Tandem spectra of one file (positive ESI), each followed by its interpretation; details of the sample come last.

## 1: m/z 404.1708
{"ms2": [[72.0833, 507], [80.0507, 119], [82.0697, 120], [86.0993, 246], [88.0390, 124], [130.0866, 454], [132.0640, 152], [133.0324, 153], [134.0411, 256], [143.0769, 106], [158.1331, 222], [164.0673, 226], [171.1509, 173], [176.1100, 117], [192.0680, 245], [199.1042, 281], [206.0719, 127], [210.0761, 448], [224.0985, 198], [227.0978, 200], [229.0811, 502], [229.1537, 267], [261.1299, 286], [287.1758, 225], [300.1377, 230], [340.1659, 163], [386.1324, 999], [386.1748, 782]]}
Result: Low-mass fragments fit 88.0390 C3H6NO2+, 80.0507 C5H6N+. Retention 4.2 min.

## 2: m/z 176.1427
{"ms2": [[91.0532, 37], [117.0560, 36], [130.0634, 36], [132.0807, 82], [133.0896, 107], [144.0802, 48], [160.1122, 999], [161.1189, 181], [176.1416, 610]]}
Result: Tentative formulas, best first: C12H18N+ 0.88. The first would be C12H17N as [M+H]+. Under C12H18N+: main product ions: 160.1122 C11H14N+, 132.0807 C9H10N+. Retention 4.2 min.

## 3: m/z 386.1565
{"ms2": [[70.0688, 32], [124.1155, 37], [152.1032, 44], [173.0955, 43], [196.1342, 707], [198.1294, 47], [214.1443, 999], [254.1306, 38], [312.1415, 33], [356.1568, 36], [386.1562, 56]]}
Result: Tentative formulas, best first: C17H28N3O3S2+ 0.09. Retention 4.2 min.

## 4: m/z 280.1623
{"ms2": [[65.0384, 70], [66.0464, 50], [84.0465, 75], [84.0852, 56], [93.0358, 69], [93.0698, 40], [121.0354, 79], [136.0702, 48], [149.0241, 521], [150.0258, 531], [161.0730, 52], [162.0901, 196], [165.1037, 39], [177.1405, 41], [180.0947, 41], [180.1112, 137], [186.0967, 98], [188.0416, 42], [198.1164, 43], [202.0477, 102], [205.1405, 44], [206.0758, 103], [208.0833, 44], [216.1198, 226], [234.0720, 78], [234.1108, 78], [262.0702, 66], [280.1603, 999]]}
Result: Low-mass fragments fit 93.0698 C7H9+, 65.0384 C5H5+. Retention 4.3 min.

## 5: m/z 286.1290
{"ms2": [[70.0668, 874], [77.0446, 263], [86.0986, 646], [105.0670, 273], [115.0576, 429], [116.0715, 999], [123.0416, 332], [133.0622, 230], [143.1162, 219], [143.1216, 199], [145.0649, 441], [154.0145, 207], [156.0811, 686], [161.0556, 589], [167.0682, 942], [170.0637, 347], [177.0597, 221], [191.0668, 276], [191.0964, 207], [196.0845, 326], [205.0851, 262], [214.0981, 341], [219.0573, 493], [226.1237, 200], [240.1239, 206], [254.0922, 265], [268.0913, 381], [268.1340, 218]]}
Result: Neutral losses: CH2O2 to 240.1239. Low-mass fragments fit 154.0145 C6H4NO4+, 116.0715 C5H10NO2+. Retention 4.3 min.

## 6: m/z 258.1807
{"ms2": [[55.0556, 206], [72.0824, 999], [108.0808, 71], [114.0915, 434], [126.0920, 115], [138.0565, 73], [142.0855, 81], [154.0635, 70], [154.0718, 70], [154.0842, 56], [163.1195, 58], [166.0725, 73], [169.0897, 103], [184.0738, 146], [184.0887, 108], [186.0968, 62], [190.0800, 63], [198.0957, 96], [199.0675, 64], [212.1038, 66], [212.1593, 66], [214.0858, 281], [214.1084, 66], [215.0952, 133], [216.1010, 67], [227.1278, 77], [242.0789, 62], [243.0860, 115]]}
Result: C12H24N3O3+; most likely C12H23N3O3 as [M+H]+. No structure assigned. Some main peaks are unassigned, so the spectrum may be mixed. Retention 4.3 min.

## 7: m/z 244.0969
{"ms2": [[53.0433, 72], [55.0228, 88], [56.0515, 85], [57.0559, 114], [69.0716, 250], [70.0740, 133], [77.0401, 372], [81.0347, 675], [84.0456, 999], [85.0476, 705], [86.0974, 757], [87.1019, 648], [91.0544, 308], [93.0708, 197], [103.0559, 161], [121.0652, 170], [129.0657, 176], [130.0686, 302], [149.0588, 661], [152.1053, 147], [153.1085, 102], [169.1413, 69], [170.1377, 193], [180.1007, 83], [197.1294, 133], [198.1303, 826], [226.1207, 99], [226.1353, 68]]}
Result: Low-mass fragments fit 93.0708 C7H9+, 91.0544 C7H7+, 86.0974 C5H12N+, 84.0456 C4H6NO+, 81.0347 C5H5O+. Retention 4.3 min.

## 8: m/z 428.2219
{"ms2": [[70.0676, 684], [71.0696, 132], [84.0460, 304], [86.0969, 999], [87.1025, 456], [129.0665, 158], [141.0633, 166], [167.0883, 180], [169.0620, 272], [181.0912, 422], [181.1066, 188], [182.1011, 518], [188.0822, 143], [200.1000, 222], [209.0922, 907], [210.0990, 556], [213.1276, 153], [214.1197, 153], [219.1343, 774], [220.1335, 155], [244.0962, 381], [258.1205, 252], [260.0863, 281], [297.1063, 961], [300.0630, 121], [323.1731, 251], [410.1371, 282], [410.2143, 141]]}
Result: C19H31N4O7+; most likely C19H30N4O7 as [M+H]+. No structure assigned. Likely class: Polypeptides. The selected precursor is its M+1 isotope peak. Retention 4.3 min.

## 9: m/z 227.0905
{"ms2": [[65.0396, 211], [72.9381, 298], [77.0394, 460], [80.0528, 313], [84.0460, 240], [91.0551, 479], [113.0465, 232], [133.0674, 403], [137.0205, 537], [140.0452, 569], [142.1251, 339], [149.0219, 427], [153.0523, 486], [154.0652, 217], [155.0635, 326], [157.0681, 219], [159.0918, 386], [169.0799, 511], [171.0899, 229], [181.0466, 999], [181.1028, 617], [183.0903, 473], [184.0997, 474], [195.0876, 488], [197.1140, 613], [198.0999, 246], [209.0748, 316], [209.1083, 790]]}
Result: Low-mass fragments fit 91.0551 C7H7+, 77.0394 C6H5+, 65.0396 C5H5+. Retention 4.4 min.

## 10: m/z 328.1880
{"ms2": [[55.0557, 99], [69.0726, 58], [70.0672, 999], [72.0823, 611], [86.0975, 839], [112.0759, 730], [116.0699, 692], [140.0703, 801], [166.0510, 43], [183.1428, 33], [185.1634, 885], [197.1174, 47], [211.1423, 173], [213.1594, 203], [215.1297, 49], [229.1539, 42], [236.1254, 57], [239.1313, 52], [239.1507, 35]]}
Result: Low-mass fragments fit 116.0699 C5H10NO2+, 86.0975 C5H12N+. Retention 4.4 min.

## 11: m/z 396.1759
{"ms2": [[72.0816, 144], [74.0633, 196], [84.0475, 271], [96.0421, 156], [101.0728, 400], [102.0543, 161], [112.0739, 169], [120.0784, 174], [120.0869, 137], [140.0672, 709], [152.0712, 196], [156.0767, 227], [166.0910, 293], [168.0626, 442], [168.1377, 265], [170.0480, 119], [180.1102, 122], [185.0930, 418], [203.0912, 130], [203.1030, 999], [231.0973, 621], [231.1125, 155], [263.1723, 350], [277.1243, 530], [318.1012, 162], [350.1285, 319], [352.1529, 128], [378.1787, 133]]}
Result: Low-mass fragments fit 102.0543 C4H8NO2+, 72.0816 C4H10N+. Retention 4.4 min.

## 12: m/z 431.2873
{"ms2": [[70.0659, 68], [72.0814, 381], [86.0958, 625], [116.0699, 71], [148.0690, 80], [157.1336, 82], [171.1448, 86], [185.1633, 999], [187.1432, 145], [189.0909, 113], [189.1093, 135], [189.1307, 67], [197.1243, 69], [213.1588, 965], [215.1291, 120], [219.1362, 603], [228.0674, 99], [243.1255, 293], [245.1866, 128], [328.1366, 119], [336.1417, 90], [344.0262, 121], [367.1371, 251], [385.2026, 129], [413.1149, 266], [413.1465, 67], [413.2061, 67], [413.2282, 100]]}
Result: Low-mass fragments fit 116.0699 C5H10NO2+, 86.0958 C5H12N+, 72.0814 C4H10N+, 70.0659 C4H8N+. Retention 4.4 min.

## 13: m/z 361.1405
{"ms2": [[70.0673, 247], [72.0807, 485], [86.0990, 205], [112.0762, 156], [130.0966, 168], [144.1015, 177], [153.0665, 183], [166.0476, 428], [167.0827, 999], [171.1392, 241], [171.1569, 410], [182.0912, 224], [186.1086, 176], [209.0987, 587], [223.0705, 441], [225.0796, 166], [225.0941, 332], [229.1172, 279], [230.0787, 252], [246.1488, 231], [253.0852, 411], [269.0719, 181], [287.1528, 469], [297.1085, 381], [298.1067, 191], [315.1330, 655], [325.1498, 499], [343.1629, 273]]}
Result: Low-mass fragments fit 171.1392 C10H19O2+, 130.0966 C5H12N3O+, 72.0807 C4H10N+. Retention 4.4 min.

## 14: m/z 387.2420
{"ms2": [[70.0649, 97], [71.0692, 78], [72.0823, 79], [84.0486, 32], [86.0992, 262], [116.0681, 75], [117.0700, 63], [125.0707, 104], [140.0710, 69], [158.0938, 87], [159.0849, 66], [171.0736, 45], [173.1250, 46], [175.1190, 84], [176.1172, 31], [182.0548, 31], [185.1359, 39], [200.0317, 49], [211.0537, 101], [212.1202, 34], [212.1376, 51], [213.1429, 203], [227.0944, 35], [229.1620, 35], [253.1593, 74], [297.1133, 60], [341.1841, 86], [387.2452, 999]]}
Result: Low-mass fragments fit 117.0700 C9H9+, 70.0649 C4H8N+. Retention 4.4 min.

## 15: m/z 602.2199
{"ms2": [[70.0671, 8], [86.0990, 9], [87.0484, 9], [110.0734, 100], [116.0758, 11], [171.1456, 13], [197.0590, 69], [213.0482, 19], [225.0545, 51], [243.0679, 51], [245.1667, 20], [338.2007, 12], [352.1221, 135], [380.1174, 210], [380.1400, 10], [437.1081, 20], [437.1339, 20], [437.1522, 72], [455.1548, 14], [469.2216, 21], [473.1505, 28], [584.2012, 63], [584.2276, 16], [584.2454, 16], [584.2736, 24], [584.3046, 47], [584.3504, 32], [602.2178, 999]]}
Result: Tentative formulas, best first: C23H41NO15P+ 0.09. Retention 4.4 min.

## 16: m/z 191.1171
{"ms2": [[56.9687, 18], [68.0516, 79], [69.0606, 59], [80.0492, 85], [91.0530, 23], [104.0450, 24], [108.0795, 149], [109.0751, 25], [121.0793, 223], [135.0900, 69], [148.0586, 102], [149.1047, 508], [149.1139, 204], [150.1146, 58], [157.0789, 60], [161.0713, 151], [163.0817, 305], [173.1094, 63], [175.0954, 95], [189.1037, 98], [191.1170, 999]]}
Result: C11H15N2O+; most likely C11H14N2O as [M+H]+. No structure assigned. Retention 4.5 min.

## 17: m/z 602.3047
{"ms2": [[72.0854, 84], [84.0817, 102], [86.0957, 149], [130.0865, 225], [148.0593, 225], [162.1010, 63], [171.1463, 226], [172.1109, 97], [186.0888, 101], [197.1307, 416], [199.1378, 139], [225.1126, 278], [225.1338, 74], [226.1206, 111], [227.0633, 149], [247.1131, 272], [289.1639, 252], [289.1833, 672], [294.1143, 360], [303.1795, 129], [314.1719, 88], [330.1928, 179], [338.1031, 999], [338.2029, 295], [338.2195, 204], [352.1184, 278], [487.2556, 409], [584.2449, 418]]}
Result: Low-mass fragments fit 86.0957 C5H12N+, 84.0817 C5H10N+. Retention 4.5 min.

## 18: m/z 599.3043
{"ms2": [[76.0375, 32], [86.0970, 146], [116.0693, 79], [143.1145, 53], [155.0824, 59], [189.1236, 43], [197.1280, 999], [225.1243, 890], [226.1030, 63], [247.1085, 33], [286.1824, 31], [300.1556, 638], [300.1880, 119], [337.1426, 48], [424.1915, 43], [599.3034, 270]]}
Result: Tentative composition C26H43N6O10+. Another ion of the same compound would help confirm this. Retention 4.5 min.
Peaks: m/z 86.0970 C5H12N+; m/z 155.0824 C7H11N2O2+; m/z 189.1236 C8H17N2O3+; m/z 197.1280 C10H17N2O2+; m/z 225.1243 C11H17N2O3+; m/z 226.1030 C6H16N3O6+; m/z 300.1556 C13H22N3O5+; m/z 300.1880 C9H26N5O6+; m/z 424.1915 C16H30N3O10+; m/z 599.3034 C26H43N6O10+ precursor

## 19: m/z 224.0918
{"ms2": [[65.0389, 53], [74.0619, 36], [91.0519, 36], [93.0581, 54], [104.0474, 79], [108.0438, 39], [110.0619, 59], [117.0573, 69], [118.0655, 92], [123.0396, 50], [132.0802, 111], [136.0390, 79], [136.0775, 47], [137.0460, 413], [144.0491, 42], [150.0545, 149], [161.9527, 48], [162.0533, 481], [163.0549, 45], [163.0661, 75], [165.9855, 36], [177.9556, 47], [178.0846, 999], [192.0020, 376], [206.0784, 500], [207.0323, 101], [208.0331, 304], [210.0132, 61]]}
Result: C11H14NO4+; most likely C11H13NO4 as [M+H]+. No structure assigned. Retention 4.5 min.

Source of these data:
Source given for the study: vinegar
Instrument: Agilent 5977B,  TripleTOF5600
Material: commercial vinegar
Data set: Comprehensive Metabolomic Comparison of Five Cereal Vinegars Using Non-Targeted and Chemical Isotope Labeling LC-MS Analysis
